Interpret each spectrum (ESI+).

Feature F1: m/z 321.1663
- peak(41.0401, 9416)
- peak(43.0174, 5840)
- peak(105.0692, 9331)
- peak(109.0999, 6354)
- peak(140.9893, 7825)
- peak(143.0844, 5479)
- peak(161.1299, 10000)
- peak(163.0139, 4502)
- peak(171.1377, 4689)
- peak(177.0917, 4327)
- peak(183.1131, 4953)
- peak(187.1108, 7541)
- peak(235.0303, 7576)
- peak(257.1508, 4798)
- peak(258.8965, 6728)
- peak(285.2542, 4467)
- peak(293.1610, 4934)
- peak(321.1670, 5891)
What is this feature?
Tentative composition C16H26NaO5+.

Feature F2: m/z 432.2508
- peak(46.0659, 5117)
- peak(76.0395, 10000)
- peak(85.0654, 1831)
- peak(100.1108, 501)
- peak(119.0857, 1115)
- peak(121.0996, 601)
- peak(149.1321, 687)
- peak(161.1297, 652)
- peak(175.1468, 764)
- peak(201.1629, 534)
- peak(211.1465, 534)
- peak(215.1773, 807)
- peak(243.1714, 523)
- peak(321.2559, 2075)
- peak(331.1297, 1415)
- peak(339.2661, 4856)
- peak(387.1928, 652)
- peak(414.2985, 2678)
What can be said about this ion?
Small ions: 149.1321 C11H17+, 119.0857 C9H11+, 85.0654 C5H9O+, 76.0395 C2H6NO2+, 46.0659 C2H8N+.

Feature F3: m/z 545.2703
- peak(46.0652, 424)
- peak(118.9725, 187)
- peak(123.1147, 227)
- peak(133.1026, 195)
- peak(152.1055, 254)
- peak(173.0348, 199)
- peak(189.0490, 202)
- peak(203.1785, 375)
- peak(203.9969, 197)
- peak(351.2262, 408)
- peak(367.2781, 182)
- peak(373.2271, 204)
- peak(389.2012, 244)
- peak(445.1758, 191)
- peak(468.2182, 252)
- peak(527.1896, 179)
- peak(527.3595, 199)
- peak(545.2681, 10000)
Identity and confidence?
Small ions: 46.0652 C2H8N+.

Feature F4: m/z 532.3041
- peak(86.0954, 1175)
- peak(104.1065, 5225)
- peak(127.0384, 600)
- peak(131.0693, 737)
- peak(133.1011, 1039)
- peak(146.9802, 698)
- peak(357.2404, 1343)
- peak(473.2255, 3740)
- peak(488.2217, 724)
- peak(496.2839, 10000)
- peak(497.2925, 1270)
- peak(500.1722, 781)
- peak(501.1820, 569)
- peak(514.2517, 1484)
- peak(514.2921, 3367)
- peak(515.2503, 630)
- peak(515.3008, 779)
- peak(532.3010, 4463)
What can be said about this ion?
Precursor loses 2 H2O to 496.2839. Small ions: 133.1011 C10H13+, 104.1065 C5H14NO+. Often a marker: 104.1065 (choline); isomers are possible.

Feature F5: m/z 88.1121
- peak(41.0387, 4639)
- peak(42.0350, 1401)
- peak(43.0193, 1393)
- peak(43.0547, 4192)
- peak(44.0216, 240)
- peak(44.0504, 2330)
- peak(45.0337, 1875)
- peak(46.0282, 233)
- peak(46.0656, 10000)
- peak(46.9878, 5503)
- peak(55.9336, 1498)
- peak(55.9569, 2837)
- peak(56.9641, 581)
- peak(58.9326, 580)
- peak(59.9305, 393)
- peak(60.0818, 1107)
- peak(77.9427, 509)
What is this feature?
Tentative composition C5H14N+. A better scan would help confirm this. (p = 0.70).
Peaks:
46.0656 C2H8N+
43.0547 C3H7+
41.0387 C3H5+

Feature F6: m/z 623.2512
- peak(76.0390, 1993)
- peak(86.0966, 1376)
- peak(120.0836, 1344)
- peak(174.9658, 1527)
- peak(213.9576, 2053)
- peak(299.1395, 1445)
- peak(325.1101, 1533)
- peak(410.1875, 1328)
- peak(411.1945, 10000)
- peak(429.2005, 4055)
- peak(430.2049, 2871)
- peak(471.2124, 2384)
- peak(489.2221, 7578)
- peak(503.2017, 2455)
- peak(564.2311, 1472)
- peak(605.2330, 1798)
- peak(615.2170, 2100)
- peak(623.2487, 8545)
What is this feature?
Small ions: 86.0966 C5H12N+, 76.0390 C2H6NO2+.

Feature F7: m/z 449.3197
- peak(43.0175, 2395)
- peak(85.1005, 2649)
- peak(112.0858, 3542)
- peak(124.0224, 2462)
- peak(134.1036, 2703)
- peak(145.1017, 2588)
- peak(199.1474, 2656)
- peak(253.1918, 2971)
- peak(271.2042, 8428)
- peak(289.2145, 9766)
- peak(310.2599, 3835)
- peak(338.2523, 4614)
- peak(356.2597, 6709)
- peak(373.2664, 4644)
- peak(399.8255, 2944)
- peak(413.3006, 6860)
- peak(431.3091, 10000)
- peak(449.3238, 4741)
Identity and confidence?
Precursor loses H2O to 431.3091, 2 H2O to 413.3006. Small ions: 145.1017 C11H13+, 85.1005 C6H13+, 43.0175 C2H3O+. Ranked ion formulas (unconfirmed): C22H45N2O7+ (score 0.46, explains 56%).

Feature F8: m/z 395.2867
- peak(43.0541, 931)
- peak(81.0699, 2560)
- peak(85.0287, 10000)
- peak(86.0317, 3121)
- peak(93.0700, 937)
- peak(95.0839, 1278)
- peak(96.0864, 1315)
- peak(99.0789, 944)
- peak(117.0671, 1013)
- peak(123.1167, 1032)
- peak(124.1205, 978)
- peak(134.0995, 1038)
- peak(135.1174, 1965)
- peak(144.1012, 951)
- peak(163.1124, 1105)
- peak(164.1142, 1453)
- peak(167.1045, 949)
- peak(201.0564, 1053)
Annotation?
Small ions: 163.1124 C11H15O+, 135.1174 C10H15+, 123.1167 C9H15+, 93.0700 C7H9+, 85.0287 C4H5O2+, 81.0699 C6H9+, 43.0541 C3H7+.

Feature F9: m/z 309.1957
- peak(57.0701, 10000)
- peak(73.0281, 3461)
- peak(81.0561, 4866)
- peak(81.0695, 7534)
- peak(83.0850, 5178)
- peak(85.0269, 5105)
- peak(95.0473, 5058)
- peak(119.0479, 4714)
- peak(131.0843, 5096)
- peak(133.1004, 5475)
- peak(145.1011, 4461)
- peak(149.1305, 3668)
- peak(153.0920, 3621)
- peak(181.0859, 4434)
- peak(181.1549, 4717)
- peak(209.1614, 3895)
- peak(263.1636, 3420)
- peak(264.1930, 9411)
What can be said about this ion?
Small ions: 145.1011 C11H13+, 133.1004 C10H13+, 83.0850 C6H11+, 81.0695 C6H9+, 73.0281 C3H5O2+, 57.0701 C4H9+.

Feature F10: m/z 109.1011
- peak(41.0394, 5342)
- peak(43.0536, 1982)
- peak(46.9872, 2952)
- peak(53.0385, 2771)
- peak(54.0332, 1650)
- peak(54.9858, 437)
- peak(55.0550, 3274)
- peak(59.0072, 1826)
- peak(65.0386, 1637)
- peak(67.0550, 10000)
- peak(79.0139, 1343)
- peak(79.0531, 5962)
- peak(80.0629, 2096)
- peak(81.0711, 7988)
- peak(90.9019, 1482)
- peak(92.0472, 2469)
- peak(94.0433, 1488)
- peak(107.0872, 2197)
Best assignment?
Tentative composition C8H13+. This spectrum alone may not be enough to confirm it. (p = 0.84).
Peaks:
79.0531 C6H7+
67.0550 C5H7+
65.0386 C5H5+
55.0550 C4H7+
53.0385 C4H5+
43.0536 C3H7+
41.0394 C3H5+

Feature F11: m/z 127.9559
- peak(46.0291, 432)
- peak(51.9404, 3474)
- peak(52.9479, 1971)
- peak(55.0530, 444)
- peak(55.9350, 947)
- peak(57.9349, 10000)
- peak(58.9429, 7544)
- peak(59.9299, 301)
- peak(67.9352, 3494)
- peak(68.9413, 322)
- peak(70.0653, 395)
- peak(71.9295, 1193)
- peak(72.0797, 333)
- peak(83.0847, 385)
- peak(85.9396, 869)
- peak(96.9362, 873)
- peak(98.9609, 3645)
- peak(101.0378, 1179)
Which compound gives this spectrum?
Likely inorganic or metal-containing ion. (p = 0.80).

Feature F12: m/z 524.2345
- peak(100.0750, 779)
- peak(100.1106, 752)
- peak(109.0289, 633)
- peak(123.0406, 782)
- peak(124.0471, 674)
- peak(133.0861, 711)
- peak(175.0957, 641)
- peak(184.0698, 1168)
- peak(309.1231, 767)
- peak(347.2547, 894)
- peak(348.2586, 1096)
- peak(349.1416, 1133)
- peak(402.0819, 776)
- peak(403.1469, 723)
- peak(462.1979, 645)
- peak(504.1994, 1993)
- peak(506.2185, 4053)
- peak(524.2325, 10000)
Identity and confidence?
Small ions: 133.0861 C6H13O3+, 109.0289 C6H5O2+. Often a marker: 133.0861 (polyethylene glycol unit); isomers are possible.

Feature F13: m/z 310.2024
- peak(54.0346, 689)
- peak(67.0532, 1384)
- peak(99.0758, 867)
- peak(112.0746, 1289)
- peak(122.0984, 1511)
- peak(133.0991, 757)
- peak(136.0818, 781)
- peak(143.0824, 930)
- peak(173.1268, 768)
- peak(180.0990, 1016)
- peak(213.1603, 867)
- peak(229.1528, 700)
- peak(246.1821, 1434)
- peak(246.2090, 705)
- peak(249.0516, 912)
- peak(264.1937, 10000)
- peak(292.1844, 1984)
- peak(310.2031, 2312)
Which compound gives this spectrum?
No confident match or formula.

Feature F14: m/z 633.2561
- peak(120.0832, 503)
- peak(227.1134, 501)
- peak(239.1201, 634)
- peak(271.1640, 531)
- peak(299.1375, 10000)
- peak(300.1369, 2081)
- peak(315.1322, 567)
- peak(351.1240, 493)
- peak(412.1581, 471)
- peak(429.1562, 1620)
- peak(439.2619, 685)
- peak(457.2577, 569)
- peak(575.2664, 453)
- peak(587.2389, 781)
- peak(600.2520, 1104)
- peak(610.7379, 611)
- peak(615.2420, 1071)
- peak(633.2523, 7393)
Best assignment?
No annotation.

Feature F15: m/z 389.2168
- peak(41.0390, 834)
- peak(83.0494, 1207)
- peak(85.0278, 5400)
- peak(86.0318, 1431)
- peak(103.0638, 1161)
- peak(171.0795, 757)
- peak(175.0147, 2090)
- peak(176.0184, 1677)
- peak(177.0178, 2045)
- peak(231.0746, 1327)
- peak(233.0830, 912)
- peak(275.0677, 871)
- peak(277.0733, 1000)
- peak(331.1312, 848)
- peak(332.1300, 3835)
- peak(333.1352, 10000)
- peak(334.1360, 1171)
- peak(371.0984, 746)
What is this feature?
Small ions: 85.0278 C4H5O2+, 83.0494 C5H7O+, 41.0390 C3H5+.

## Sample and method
Organism or sample type: Homo sapiens
Instrument: 6545 Q-TOF LC/MS
Project: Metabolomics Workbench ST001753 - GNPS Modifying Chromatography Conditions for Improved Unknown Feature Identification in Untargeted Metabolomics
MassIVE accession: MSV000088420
